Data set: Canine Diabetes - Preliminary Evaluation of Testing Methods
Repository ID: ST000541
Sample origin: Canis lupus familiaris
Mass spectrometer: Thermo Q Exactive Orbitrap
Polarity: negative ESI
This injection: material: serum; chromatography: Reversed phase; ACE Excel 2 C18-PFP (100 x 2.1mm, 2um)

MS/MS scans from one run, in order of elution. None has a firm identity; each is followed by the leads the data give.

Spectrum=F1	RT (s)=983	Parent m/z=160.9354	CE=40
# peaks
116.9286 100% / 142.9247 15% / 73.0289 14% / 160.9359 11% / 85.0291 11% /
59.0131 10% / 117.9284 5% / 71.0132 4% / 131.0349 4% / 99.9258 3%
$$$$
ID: Reads as inorganic or metal-containing ion.

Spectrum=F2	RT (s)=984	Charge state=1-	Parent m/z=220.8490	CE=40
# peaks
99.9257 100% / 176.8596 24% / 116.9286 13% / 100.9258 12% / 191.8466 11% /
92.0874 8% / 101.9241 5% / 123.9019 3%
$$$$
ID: Reads as inorganic or metal-containing ion.

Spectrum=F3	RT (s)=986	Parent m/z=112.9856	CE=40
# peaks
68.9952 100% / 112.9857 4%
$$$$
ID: [M-H]- of C2HF3O2, probably Trifluoroacetic acid, O=C(O)C(F)(F)F. Likely class: Carboxylic acids and derivatives. A better scan would help confirm this.
Ranked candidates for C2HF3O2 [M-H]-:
  0.77 Trifluoroacetic acid, O=C(O)C(F)(F)F
  0.23 other

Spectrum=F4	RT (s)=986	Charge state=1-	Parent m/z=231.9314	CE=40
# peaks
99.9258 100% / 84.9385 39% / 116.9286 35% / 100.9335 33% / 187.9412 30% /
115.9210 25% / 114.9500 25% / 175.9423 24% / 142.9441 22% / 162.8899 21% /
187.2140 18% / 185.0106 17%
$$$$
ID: Reads as inorganic or metal-containing ion.

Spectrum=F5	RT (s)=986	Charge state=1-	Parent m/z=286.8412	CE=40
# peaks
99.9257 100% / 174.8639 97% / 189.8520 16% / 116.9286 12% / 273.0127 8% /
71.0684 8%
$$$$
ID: Reads as inorganic or metal-containing ion.

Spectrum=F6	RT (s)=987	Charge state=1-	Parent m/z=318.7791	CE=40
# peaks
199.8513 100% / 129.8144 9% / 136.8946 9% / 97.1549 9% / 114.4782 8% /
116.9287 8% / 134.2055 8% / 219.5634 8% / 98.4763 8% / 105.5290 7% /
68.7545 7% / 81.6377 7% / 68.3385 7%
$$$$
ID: Reads as inorganic or metal-containing ion. A better scan would help confirm this.

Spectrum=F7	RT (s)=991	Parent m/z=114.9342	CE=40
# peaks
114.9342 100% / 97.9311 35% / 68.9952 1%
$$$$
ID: Reads as inorganic or metal-containing ion. A better scan would help confirm this.

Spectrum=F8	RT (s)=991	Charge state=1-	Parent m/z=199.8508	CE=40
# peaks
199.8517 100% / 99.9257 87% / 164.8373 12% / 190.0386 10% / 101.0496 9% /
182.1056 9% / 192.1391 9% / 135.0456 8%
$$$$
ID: Reads as inorganic or metal-containing ion. A better scan would help confirm this.

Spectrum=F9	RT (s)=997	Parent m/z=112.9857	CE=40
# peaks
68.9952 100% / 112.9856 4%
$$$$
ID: [M-H]- of C2HF3O2, probably Trifluoroacetic acid, O=C(O)C(F)(F)F. Likely class: Carboxylic acids and derivatives. A better scan would help confirm this.
Ranked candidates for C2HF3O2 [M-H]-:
  0.77 Trifluoroacetic acid, O=C(O)C(F)(F)F
  0.23 other

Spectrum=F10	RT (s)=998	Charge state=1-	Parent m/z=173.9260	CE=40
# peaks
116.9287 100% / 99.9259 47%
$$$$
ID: Reads as inorganic or metal-containing ion.

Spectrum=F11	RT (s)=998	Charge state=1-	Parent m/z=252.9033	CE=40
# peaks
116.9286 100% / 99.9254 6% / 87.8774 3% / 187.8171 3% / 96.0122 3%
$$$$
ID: Reads as inorganic or metal-containing ion.

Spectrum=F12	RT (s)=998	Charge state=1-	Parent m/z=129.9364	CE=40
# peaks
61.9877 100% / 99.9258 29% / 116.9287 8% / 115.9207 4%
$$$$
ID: Reads as inorganic or metal-containing ion. The spectrum may be mixed.

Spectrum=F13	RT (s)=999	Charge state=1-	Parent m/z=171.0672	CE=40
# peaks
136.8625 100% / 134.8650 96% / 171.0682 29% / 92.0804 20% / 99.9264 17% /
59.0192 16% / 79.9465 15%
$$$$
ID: Reads as inorganic or metal-containing ion. The spectrum may be mixed.

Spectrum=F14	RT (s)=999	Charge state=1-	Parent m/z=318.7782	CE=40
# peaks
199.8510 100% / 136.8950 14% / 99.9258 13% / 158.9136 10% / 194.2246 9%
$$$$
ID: Reads as inorganic or metal-containing ion.

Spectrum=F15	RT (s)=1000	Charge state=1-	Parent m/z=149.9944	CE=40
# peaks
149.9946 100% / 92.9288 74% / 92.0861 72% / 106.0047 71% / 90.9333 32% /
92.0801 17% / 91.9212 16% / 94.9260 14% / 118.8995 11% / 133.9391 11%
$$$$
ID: Reads as inorganic or metal-containing ion. A better scan would help confirm this.

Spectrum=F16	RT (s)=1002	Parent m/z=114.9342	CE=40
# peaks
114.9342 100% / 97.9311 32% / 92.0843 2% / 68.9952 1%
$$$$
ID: Reads as inorganic or metal-containing ion.

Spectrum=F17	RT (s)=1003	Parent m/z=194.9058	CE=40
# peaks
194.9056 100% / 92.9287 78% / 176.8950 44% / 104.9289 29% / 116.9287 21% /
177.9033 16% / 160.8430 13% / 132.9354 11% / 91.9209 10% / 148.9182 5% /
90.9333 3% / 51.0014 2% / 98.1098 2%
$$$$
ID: Reads as inorganic or metal-containing ion. The spectrum may be mixed.

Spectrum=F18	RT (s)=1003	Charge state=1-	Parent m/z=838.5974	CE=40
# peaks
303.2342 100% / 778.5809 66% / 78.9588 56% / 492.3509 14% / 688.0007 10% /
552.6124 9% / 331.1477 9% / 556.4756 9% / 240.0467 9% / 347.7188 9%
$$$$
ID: Tentatively the lipid PC O-38:5 (C46H84NO7P, [M+HCOO]-).

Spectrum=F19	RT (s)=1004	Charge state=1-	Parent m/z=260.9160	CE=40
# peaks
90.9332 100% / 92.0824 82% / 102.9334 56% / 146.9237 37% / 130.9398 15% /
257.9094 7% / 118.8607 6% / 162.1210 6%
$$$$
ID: Reads as inorganic or metal-containing ion.

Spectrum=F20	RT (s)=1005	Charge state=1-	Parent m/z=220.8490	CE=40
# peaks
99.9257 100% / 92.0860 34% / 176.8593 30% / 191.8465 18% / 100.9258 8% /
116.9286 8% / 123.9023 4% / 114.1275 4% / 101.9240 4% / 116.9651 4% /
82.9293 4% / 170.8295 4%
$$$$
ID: Reads as inorganic or metal-containing ion.

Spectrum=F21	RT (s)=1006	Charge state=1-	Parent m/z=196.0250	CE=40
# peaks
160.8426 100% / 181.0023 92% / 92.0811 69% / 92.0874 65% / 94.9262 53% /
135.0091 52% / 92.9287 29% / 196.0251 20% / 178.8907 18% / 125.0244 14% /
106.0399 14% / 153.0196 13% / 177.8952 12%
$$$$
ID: Ion C8H6NO5-, likely [M-H]- of C8H7NO5; structure open. Some main peaks are unassigned, so the spectrum may be mixed. The spectrum may be mixed.

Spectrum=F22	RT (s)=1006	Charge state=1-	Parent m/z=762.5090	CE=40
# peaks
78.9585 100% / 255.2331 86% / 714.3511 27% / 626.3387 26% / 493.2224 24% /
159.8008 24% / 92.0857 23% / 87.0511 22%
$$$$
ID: Ion formula probably C43H73NO8P-. A better scan would help confirm this.

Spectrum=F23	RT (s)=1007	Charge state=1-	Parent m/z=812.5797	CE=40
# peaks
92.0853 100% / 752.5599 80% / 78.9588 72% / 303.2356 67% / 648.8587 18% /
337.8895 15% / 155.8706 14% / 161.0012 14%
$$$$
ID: Ion formula C45H83NO9P-; adduct and structure open. A better scan would help confirm this.

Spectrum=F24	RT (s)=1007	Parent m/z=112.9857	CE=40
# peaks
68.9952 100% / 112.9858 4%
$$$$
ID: Ion C2F3O2-, likely [M-H]- of C2HF3O2; structure open. A better scan would help confirm this.
Ranked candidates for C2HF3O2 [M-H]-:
  0.24 Trifluoroacetic acid, O=C(O)C(F)(F)F
  0.05 2,2-difluoro-2-hydroxyacetyl fluoride, O=C(F)C(O)(F)F
  0.71 other

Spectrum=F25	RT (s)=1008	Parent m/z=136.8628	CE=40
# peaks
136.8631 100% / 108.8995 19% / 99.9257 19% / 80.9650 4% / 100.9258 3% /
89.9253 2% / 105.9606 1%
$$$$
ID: Reads as inorganic or metal-containing ion. The spectrum may be mixed.
